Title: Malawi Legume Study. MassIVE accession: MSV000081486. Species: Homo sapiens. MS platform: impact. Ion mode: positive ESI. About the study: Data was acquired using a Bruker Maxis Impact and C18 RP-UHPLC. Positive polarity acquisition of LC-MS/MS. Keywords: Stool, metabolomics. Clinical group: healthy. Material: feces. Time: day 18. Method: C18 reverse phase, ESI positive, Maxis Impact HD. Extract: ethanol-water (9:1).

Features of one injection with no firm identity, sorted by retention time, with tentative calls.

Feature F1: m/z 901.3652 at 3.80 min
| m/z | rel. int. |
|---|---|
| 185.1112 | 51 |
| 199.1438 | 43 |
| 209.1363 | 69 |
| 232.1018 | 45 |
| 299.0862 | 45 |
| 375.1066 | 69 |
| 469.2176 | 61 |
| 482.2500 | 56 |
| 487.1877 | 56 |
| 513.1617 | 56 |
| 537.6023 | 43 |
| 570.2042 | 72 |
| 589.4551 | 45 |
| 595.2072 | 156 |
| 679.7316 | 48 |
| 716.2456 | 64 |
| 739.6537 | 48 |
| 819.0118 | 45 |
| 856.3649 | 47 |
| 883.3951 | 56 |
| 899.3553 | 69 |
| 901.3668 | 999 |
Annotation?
Tentative composition C48H54N4NaO12+. Another ion of the same compound would help confirm this. Estimated probability 0.72.

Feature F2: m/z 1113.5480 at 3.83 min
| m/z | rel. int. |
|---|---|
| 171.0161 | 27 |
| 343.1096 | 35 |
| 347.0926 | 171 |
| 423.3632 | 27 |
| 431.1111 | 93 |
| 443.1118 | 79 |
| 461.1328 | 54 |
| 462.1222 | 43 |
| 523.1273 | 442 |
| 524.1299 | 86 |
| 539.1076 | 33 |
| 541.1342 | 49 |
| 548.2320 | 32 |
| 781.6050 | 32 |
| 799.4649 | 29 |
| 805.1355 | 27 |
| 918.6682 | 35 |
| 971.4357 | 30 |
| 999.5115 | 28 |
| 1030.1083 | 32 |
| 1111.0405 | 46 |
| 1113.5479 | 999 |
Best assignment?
Peaks explained: 423.3632 C30H47O+, 347.0926 C21H15O5+. C53H86NaO23+; most likely C53H86O23 as [M+Na]+. No structure assigned.

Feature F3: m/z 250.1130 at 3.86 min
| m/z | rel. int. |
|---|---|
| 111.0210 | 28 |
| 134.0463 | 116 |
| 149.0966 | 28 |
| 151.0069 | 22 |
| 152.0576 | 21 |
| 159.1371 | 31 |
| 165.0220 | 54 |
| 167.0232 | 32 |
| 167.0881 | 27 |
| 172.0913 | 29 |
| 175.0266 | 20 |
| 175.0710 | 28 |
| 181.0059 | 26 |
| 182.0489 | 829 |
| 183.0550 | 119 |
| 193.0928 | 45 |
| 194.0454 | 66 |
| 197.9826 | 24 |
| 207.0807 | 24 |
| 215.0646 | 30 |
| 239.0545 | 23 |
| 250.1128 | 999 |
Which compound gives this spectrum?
C11H16N5S+; most likely C11H15N5S as [M+H]+. No structure assigned. A better scan would help confirm this. Estimated probability 0.75.
Structure candidates for C11H15N5S [M+H]+, most likely first: N-(3-methylbut-2-enyl)-2-methylsulfanyl-7H-purin-6-amine, CSc1nc(NCC=C(C)C)c2[nH]cnc2n1: 0.10; 2-cyclopentylsulfanyl-9-methylpurin-6-amine, Cn1cnc2c(N)nc(SC3CCCC3)nc21: 0.03; not listed: 0.87

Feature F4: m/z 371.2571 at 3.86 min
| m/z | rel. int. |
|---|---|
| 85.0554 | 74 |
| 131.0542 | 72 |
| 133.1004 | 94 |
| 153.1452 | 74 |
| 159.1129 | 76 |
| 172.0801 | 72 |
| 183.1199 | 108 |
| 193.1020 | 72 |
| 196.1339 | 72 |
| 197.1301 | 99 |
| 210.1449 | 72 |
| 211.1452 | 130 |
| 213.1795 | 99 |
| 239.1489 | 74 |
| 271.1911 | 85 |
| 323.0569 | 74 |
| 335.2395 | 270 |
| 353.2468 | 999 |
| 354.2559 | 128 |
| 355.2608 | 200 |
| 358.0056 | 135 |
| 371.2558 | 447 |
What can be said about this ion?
Ion formula C24H35O3+; adduct and structure open. A better scan would help confirm this. Estimated probability 0.97.

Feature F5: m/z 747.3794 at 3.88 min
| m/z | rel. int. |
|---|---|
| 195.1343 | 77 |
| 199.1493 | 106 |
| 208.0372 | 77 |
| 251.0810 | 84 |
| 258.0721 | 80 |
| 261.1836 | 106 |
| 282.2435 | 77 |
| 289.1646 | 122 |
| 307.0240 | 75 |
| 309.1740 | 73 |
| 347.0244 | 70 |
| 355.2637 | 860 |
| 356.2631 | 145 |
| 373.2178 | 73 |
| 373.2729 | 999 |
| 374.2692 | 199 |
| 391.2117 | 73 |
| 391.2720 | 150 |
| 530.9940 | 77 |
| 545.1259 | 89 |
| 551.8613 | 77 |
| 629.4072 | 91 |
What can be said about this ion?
Main product ions: 373.2729 C24H37O3+, 355.2637 C24H35O2+, 289.1646 C14H25O6+. C36H59O16+; most likely C36H58O16 as [M+H]+. No structure assigned. Estimated probability 0.74.

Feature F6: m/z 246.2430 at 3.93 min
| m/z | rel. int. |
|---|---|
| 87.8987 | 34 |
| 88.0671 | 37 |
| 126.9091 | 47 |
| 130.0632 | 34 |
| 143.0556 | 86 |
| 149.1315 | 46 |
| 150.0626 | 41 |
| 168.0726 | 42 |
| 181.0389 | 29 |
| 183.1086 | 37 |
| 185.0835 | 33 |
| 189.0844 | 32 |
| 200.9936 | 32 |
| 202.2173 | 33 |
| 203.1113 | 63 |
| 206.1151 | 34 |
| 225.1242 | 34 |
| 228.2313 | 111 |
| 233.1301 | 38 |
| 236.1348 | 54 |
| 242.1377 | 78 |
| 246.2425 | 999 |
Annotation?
Ion formula C14H32NO2+; adduct and structure open.

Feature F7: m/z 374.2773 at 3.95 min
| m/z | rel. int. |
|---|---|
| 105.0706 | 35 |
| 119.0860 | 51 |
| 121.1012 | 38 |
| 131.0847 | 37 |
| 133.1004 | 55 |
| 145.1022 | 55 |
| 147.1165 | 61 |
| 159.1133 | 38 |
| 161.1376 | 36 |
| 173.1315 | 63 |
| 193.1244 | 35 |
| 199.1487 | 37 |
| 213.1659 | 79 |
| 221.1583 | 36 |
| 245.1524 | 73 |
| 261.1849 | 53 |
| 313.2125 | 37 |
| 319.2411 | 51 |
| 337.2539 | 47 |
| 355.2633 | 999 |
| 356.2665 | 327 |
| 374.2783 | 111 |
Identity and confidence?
By mass alone: 147.1165 C11H15+, 119.0860 C9H11+.

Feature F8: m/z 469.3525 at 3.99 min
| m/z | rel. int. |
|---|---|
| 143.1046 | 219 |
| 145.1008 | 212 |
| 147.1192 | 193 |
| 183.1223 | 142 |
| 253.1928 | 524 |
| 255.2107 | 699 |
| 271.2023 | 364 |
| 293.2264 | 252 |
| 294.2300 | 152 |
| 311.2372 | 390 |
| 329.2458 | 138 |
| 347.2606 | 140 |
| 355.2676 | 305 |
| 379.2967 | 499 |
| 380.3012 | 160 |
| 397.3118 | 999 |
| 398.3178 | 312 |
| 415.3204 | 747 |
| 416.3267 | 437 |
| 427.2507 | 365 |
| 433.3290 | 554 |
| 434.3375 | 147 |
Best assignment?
Fragments: 415.3204 C27H43O3+, 397.3118 C27H41O2+, 255.2107 C19H27+, 145.1008 C11H13+. C27H49O6+; most likely C27H48O6 as [M+H]+. No structure assigned.

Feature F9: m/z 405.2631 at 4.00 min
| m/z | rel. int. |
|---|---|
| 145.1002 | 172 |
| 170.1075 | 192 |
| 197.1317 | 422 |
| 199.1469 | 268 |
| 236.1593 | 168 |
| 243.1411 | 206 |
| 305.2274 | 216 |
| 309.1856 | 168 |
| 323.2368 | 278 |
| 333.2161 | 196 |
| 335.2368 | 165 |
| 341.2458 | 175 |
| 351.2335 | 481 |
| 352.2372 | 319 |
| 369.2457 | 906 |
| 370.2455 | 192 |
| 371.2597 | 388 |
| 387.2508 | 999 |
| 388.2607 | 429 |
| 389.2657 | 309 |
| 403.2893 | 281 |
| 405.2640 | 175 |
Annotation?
Fragment formulas: 351.2335 C24H31O2+, 197.1317 C15H17+. C24H37O5+; most likely C24H36O5 as [M+H]+. No structure assigned.

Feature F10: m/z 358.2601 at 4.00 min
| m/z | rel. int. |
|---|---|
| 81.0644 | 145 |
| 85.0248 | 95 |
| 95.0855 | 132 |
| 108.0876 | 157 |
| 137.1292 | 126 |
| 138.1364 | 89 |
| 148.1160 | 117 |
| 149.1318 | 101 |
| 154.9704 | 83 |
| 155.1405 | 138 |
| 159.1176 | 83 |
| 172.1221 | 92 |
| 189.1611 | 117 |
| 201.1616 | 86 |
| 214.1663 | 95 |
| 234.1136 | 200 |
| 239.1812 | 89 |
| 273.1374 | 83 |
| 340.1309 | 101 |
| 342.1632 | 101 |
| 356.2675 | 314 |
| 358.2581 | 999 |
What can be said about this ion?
Tentative composition C19H36NO5+. A better scan would help confirm this.

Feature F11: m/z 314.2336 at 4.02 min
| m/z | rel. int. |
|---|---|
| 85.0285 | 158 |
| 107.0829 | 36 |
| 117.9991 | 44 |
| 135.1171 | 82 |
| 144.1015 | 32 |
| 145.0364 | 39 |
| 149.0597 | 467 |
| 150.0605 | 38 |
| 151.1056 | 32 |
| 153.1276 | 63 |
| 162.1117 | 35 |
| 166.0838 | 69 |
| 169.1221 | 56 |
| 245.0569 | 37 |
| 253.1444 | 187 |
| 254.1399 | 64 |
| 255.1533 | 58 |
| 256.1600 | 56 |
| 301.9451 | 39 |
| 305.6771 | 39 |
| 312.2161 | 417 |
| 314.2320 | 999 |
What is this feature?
Ion formula C17H32NO4+; adduct and structure open. A better scan would help confirm this.

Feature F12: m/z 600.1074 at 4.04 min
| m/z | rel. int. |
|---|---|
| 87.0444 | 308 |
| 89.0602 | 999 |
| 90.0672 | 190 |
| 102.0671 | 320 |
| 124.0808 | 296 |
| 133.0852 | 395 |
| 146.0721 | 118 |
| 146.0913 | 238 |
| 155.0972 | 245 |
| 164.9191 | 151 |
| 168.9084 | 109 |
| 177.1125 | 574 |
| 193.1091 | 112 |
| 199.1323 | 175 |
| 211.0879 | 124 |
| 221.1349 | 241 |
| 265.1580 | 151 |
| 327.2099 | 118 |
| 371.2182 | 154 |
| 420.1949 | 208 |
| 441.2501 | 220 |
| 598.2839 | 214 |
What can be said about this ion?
By mass alone: 89.0602 C4H9O2+, 87.0444 C4H7O2+. Possible markers: 89.0602 (polyethylene glycol unit).

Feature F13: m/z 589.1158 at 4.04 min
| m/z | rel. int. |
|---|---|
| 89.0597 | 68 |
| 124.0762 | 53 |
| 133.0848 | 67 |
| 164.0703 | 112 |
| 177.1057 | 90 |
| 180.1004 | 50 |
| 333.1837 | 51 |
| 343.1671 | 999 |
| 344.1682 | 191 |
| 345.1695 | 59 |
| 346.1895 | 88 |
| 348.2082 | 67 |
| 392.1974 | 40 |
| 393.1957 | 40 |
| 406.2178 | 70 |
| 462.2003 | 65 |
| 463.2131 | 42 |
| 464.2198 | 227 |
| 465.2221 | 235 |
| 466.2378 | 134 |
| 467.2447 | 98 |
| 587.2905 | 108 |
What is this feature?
By mass alone: 124.0762 C7H10NO+, 89.0597 C4H9O2+.

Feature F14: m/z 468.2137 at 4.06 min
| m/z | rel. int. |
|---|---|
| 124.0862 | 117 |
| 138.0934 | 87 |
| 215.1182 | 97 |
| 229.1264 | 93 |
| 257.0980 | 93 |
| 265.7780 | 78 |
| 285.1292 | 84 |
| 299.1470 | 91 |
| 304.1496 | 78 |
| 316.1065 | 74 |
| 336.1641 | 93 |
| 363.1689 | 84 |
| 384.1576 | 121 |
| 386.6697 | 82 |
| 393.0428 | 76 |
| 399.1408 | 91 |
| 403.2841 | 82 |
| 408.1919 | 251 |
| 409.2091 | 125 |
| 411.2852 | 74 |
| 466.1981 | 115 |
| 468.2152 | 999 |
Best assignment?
Assigned ions: 408.1919 C23H26N3O4+, 124.0862 C6H10N3+. Tentative composition C25H30N3O6+.

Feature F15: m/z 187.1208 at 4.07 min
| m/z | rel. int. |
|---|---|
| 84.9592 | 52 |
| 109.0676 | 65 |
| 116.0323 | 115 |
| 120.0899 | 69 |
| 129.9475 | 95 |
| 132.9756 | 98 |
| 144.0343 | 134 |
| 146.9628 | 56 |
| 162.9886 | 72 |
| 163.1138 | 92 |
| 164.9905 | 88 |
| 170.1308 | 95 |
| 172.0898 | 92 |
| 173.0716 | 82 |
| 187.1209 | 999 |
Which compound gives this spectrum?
Ion formula C10H16N2Na+; adduct and structure open. Another ion of the same compound would help confirm this.
